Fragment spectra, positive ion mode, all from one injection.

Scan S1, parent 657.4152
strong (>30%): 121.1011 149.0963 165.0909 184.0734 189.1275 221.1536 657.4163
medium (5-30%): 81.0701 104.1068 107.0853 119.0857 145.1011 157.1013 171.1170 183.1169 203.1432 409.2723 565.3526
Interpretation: Low-mass fragments fit 171.1170 C13H15+, 157.1013 C12H13+, 149.0963 C10H13O+, 121.1011 C9H13+, 119.0857 C9H11+, 107.0853 C8H11+, 104.1068 C5H14NO+, 81.0701 C6H9+. Commonly read as 104.1068 (choline), though other structures fit. Elutes at 9.9 min.

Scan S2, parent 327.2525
strong (>30%): 81.0700 [C6H9+] 95.0856 [C7H11+] 109.1012 [C8H13+] 121.1012 [C9H13+] 123.1168 [C9H15+] 133.1012 135.1168 [C10H15+ (loss of C9H20O4)] 217.1954 [C16H25+ (loss of C3H10O4)] 235.2057 [C16H27O+ (loss of C3H8O3)] 309.2420 [C19H33O3+ (loss of H2O)]
medium (5-30%): 83.0857 [C6H11+] 93.0699 [C7H9+] 107.0855 [C8H11+] 119.0856 [C9H11+] 137.1326 [C10H17+ (loss of C9H18O4)] 147.1169 [C11H15+ (loss of C8H20O4)] 151.1481 [C11H19+ (loss of C8H16O4)] 161.1325 [C12H17+ (loss of C7H18O4)]
Interpretation: A weak lead: MG 16:2, C19H34O4, [M+H]+. Elutes at 9.9 min.

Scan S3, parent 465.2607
strong (>30%): 311.2574 [C19H35O3+ (loss of C3H7O5P)]
medium (5-30%): 83.0856 [C6H11+] 97.1012 [C7H13+] 98.9841 [H4O4P+] 117.0546 [C5H9O3+] 121.1012 [C9H13+] 136.9999 [C3H6O4P+] 155.0104 [C3H8O5P+] 237.2212 [C16H29O+] 253.0471 [C8H14O7P+] 447.2510 [C22H40O7P+ (loss of H2O)]
weak (<5%): 81.0700 [C6H9+] 84.0808 95.0855 [C7H11+] 111.1168 129.0546 135.1168 [C10H15+] 255.2314
Interpretation: Tentative composition C22H42O8P+. Elutes at 9.8 min.

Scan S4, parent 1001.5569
strong (>30%): 117.0546 [C5H9O3+] 329.2684 [C19H37O4+]
medium (5-30%): 98.9842 [H4O4P+] 155.0104 [C3H8O5P+] 173.0210 [C3H10O6P+] 253.0471 [C8H14O7P+] 311.2574 [C19H35O3+]
weak (<5%): 197.0209 [C5H10O6P+] 247.0577 [C6H16O8P+] 271.0575 447.2505
Interpretation: Likely formula C22H45O10P ([2M+H]+, ion C44H91O20P2+). Class: Glycerophospholipids. Another ion of the same compound would help confirm this. Elutes at 9.8 min.

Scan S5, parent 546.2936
strong (>30%): 285.2420 [C17H33O3+]
medium (5-30%): 81.0701 [C6H9+] 85.1012 [C6H13+] 95.0855 [C7H11+] 104.1070 109.1012 [C8H13+] 123.1167 [C9H15+] 184.0734 211.2057 [C14H27O+] 229.2161 [C14H29O2+] 303.2524 [C17H35O4+]
weak (<5%): 83.0856 97.1012 [C7H13+] 111.1168 117.0545 137.1324 185.0768 186.0782
Interpretation: A weak lead: SQMG 14:0, C23H44O11S, [M+NH4]+. Elutes at 9.7 min.

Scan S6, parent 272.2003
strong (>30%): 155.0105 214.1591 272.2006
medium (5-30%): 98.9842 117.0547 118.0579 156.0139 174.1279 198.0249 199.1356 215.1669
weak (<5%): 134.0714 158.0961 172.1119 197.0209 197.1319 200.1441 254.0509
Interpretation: Tentative composition C18H26NO+. This scan alone may not settle the call. Elutes at 9.7 min.

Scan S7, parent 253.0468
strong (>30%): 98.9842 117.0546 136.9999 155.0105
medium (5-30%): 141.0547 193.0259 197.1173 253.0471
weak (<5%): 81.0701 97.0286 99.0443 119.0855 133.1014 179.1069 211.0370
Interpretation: Ranked ion formulas (unconfirmed): C8H14O7P+ 0.62; C13H10NaO4+ 0.29. The first would be C8H13O7P as [M+H]+. Assuming C8H14O7P+: fragment formulas: 193.0259 C6H10O5P+, 155.0105 C3H8O5P+, 141.0547 C7H9O3+, 136.9999 C3H6O4P+, 117.0546 C5H9O3+, 98.9842 H4O4P+. Elutes at 9.9 min.

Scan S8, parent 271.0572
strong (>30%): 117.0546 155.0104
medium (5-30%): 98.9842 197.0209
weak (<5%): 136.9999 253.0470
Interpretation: Ranked ion formulas (unconfirmed): C8H16O8P+ 0.74; C13H12NaO5+ 0.23. Assuming C8H16O8P+: peaks explained: 253.0470 C8H14O7P+, 197.0209 C5H10O6P+, 155.0104 C3H8O5P+, 117.0546 C5H9O3+, 98.9842 H4O4P+. Elutes at 9.8 min.

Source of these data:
Source given for the study: environmental samples
Acquired on: Q Exactive
Preparation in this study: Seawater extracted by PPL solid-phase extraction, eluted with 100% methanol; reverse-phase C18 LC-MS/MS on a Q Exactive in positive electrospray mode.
Sample: latitude and longitude as deposited: 34.85 N, 121.57 W; extract: PPL solid-phase extraction, methanol elution; material: seawater dissolved organic matter; method: C18 reverse phase, positive ESI, Q Exactive
Title: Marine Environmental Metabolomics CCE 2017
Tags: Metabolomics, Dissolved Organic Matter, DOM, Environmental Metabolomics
